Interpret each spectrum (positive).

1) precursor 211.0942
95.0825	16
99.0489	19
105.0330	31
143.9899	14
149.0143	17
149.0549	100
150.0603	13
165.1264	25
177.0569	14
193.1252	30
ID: Tentative composition C11H15O4+. A better scan would help confirm this. Much of the strong signal is not assigned to this ion. Eluted at 2.8 min.

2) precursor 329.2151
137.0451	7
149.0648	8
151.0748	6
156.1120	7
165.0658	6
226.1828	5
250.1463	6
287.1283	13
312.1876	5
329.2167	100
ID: Losses from the precursor: NH3 to 312.1876. No formula scored well. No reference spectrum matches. Eluted at 2.8 min.

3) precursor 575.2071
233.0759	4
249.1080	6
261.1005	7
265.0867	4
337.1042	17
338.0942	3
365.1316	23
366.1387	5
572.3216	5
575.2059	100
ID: Tentative composition C27H36NaO12+. A better scan would help confirm this. Eluted at 2.8 min.

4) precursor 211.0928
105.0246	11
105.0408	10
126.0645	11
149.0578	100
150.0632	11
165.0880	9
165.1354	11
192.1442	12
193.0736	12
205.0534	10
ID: No formula scored well. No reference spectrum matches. Eluted at 2.9 min.

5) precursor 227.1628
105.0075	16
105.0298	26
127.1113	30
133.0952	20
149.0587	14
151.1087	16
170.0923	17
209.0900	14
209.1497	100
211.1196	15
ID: The ion is C13H23O3+. A better scan would help confirm this. Eluted at 2.9 min.

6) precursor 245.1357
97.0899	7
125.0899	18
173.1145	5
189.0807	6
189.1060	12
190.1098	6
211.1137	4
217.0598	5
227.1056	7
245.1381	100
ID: Tentative composition C12H21O5+. A better scan would help confirm this. Eluted at 2.9 min.

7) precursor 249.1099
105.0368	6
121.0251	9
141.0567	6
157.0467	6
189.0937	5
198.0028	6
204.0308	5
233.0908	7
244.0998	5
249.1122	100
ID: Tentative composition C14H17O4+. A better scan would help confirm this. Eluted at 2.9 min.

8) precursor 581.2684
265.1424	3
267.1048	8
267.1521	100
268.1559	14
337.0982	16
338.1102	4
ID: Tentative composition C31H42NaO9+. A better scan would help confirm this. Much of the strong signal is not assigned to this ion. Eluted at 2.9 min.

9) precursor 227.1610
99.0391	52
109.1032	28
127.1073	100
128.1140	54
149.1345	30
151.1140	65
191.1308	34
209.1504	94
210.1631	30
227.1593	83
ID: Losses from the precursor: H2O to 209.1504. No formula scored well. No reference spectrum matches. Eluted at 2.9 min.

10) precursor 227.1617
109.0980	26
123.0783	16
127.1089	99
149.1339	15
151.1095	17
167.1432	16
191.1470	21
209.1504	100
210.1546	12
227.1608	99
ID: Losses from the precursor: H2O to 209.1504. No formula scored well. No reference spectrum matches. Eluted at 3.0 min.

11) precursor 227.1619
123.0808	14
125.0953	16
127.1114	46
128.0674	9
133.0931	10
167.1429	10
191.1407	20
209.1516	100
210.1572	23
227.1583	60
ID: Losses from the precursor: H2O to 209.1516, 2 H2O to 191.1407. Ranked ion formulas (unconfirmed): C13H23O3+, score 0.79. Under C13H23O3+: fragments: 209.1516 C13H21O2+, 167.1429 C11H19O+, 127.1114 C8H15O+, 125.0953 C8H13O+, 123.0808 C8H11O+. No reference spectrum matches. Eluted at 3.0 min.

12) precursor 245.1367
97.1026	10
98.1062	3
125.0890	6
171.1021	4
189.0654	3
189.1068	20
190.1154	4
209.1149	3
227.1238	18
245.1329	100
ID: Losses from the precursor: 2 H2O to 209.1149. No formula scored well. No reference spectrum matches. Eluted at 3.0 min.

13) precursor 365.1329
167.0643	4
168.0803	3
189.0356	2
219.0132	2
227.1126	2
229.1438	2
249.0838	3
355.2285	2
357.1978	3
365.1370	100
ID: Tentative composition C20H22NaO5+. Another ion of the same compound would help confirm this. Eluted at 3.0 min.

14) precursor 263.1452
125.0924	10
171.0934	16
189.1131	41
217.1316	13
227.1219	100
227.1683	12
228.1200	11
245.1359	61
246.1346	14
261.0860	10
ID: The ion is C12H23O6+. A better scan would help confirm this. Eluted at 3.0 min.

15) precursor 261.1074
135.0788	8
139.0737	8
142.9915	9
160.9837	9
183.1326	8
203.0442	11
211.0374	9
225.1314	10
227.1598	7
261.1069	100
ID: Tentative composition C13H18NaO4+. Another ion of the same compound would help confirm this. Eluted at 3.0 min.

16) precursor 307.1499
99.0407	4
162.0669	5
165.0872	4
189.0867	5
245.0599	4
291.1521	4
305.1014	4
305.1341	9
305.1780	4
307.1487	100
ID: Tentative composition C15H24NaO5+. Another ion of the same compound would help confirm this. Eluted at 3.1 min.

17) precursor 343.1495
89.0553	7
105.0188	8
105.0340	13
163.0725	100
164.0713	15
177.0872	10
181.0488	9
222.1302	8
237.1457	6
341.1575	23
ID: The ion is C20H23O5+. A better scan would help confirm this. Much of the strong signal is not assigned to this ion. Eluted at 3.1 min.

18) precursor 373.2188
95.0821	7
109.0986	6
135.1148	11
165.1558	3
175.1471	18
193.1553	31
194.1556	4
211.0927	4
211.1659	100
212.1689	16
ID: The ion is C19H33O7+. A better scan would help confirm this. Much of the strong signal is not assigned to this ion. Eluted at 3.1 min.

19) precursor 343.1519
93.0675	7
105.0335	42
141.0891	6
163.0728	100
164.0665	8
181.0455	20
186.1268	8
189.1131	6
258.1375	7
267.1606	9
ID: The ion is C20H23O5+. A better scan would help confirm this. Much of the strong signal is not assigned to this ion. Eluted at 3.1 min.

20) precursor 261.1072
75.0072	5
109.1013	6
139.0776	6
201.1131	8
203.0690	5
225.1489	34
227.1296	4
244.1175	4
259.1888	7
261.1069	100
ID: Tentative composition C13H18NaO4+. Another ion of the same compound would help confirm this. Eluted at 3.1 min.

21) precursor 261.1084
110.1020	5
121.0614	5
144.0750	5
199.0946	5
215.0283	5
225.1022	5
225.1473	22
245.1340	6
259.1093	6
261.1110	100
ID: Tentative composition C13H18NaO4+. Another ion of the same compound would help confirm this. Eluted at 3.1 min.

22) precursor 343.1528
105.0303	29
163.0397	7	C9H7O3+
163.0737	100	C10H11O2+
164.0771	16
181.0472	18
193.0653	7	C14H9O+
234.1278	5
269.1358	6
314.1290	8
323.1482	5
ID: Tentatively Di(propylene glycol) dibenzoate, CC(COCC(C)OC(=O)c1ccccc1)OC(=O)c1ccccc1 (C20H22O5, [M+H]+). Likely class: Benzene and substituted derivatives. Eluted at 3.1 min.
Chance of each structure for C20H22O5 [M+H]+: Di(propylene glycol) dibenzoate, CC(COCC(C)OC(=O)c1ccccc1)OC(=O)c1ccccc1 (54%); 2-(2-benzoyloxypropoxy)propyl benzoate, CC(COC(=O)c1ccccc1)OCC(C)OC(=O)c1ccccc1 (11%); 3-(3-benzoyloxypropoxy)propyl benzoate, O=C(OCCCOCCCOC(=O)c1ccccc1)c1ccccc1 (8%); not listed (27%)

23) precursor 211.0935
98.9373	18
105.0324	66	C7H5O+ benzoyl
109.0786	20
111.0391	16
143.9894	15
149.0591	100	C9H9O2+ (*CCOC(=O)c1ccccc1)
150.0495	28
153.1062	17
154.0910	15
179.0698	17	C10H11O3+ (loss of CH4O)
ID: [M+H]+ of C11H14O4, probably 2-(2-Hydroxyethoxy)ethyl benzoate, O=C(OCCOCCO)c1ccccc1. Likely class: Benzene and substituted derivatives. A better scan would help confirm this. Eluted at 3.2 min.
Chance of each structure for C11H14O4 [M+H]+: 2-(2-Hydroxyethoxy)ethyl benzoate, O=C(OCCOCCO)c1ccccc1 (77%); not listed (23%)

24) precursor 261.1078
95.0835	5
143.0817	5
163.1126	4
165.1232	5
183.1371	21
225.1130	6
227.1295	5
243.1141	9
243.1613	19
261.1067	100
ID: Tentative composition C13H18NaO4+. Another ion of the same compound would help confirm this. Eluted at 3.2 min.

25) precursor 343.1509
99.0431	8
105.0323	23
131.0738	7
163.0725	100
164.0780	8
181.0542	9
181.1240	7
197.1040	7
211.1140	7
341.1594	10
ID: Tentative composition C20H23O5+. Much of the strong signal is not assigned to this ion. Eluted at 3.2 min.

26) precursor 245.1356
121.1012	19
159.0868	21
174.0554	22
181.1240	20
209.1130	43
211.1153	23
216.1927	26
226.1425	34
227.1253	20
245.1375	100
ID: Tentative composition C12H21O5+. A better scan would help confirm this. Eluted at 3.2 min.

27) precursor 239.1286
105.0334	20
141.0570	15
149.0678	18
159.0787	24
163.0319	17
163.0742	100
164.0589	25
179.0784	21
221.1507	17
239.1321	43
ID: The ion is C13H19O4+. A better scan would help confirm this. Eluted at 3.2 min.

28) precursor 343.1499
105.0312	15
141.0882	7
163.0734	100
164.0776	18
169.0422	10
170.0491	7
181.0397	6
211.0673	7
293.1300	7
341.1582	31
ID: Tentative composition C20H23O5+. Much of the strong signal is not assigned to this ion. Eluted at 3.2 min.

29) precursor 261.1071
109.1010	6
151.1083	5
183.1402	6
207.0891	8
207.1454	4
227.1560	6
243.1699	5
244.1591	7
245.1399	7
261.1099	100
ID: Tentative composition C13H18NaO4+. Another ion of the same compound would help confirm this. Eluted at 3.2 min.

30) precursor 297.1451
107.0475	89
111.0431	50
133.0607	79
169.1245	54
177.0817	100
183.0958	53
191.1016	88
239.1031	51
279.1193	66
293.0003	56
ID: Tentative composition C19H21O3+. A better scan would help confirm this. Much of the strong signal is not assigned to this ion. Eluted at 3.2 min.

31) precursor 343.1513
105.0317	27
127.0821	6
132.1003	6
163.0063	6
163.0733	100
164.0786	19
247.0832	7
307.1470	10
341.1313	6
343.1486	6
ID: Tentative composition C20H23O5+. Much of the strong signal is not assigned to this ion. Eluted at 3.2 min.

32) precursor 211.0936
89.0448	4
98.9891	4
105.0268	18
148.9855	3
149.0587	100	C9H9O2+ (*CCOC(=O)c1ccccc1)
150.0608	9
177.0774	3
182.1606	4
193.1191	3
211.0969	13	precursor
ID: [M+H]+ of C11H14O4, probably 2-(2-Hydroxyethoxy)ethyl benzoate, O=C(OCCOCCO)c1ccccc1. Likely class: Benzene and substituted derivatives. A better scan would help confirm this. Eluted at 3.2 min.
Chance of each structure for C11H14O4 [M+H]+: 2-(2-Hydroxyethoxy)ethyl benzoate, O=C(OCCOCCO)c1ccccc1 (74%); not listed (26%)

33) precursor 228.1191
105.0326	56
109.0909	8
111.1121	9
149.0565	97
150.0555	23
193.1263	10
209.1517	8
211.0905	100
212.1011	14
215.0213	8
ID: Tentative composition C9H19NNaO4+. Another ion of the same compound would help confirm this. Eluted at 3.3 min.

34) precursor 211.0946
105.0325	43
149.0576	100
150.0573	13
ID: Tentative composition C11H15O4+. A better scan would help confirm this. Much of the strong signal is not assigned to this ion. Eluted at 3.3 min.

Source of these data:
Source: Homo sapiens
Mass spectrometer: maXis
Preparation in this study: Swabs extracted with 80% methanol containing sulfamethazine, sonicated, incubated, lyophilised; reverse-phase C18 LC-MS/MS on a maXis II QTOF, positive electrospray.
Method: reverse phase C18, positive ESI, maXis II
Treatment: decomposition of donor body outdoors
Extract: 80% methanol
Material: skin swab
Clinical group: deceased
Dataset: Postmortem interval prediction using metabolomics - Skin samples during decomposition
